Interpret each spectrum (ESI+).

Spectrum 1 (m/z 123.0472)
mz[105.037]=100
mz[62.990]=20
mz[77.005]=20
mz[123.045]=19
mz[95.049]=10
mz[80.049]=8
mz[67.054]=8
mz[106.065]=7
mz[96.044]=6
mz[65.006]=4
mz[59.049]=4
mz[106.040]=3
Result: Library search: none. Ranked ion formulas (unconfirmed): C4H11O2S+, score 0.68. If right, neutral C4H10O2S, [M+H]+. Assuming C4H11O2S+: fragment formulas: 105.037 C4H9OS+, 77.005 C2H5OS+, 65.006 CH5OS+, 62.990 CH3OS+. Mass differences fit H2O to 105.037, C2H6O to 77.005. RT = 0.3 min

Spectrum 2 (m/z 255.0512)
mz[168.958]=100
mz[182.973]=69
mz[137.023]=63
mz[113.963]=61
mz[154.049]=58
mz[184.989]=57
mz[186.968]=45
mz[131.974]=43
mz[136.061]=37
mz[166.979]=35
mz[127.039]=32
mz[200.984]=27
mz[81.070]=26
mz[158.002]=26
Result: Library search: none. No confident formula. Low-mass fragments fit 154.049 C7H8NO3+, 136.061 C5H6N5+, 127.039 C6H7O3+, 81.070 C6H9+. Possible markers: 136.061 (protonated adenine). RT = 0.4 min

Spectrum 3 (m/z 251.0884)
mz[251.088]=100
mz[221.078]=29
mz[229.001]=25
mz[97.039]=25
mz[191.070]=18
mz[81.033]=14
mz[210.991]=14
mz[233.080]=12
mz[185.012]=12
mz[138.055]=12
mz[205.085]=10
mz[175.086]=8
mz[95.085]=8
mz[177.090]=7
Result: Ion formula probably C11H16NaO5+. RT = 0.6 min

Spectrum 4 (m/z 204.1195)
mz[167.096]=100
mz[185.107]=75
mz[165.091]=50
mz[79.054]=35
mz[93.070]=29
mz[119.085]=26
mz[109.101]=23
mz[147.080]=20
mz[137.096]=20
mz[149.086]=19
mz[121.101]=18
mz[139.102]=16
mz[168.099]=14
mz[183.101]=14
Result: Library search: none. No confident formula. RT = 1.5 min

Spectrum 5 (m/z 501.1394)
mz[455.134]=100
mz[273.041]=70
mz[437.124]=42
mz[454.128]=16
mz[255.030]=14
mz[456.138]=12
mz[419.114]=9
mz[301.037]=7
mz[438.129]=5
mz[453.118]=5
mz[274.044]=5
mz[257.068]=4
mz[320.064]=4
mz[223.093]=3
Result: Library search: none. No confident formula. Mass differences fit CH2O2 to 455.134, CH2O2 + H2O to 437.124. RT = 1.6 min

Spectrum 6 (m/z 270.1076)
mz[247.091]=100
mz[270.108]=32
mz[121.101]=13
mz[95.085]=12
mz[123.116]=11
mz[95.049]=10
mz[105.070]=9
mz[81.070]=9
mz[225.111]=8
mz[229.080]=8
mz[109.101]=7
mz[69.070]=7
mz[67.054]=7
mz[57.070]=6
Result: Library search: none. No confident formula. Low-mass fragments fit 105.070 C8H9+, 95.049 C6H7O+, 81.070 C6H9+, 69.070 C5H9+, 67.054 C5H7+, 57.070 C4H9+. RT = 2.1 min

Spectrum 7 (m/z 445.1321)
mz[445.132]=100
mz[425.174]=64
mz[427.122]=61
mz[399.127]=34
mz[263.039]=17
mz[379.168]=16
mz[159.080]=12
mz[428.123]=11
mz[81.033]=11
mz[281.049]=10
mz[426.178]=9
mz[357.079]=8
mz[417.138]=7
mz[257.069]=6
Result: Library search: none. No confident formula. Mass differences fit H2O to 427.122, CO to 417.138, CH2O2 to 399.127. Low-mass fragments fit 81.033 C5H5O+. RT = 2.4 min

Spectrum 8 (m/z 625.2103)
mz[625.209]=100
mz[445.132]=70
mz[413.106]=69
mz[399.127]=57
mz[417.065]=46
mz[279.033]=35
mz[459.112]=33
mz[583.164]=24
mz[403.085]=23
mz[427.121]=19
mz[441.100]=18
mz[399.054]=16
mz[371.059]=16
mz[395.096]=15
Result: Ion formula probably C29H37O15+. (p = 0.68). RT = 3.0 min.
Annotated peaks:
279.033: C9H11O10+
371.059: C15H15O11+
395.096: C18H19O10+
399.054: C16H15O12+
399.127: C18H23O10+
413.106: C18H21O11+
417.065: C16H17O13+
427.121: C19H23O11+
441.100: C19H21O12+
445.132: C19H25O12+
459.112: C19H23O13+
583.164: C26H31O15+ (loss of C3H6)
625.209: C29H37O15+ (precursor)

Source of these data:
Source: Alternaria
Mass spectrometer: Q Exactive
Study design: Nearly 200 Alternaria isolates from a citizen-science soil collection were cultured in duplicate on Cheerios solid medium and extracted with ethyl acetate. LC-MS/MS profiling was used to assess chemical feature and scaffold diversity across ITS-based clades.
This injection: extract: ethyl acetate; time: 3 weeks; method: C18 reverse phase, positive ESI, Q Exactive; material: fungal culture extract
Data set: Chemical and Genetic Fungal Diversity
Tags: LCMS, ALTERNARIA
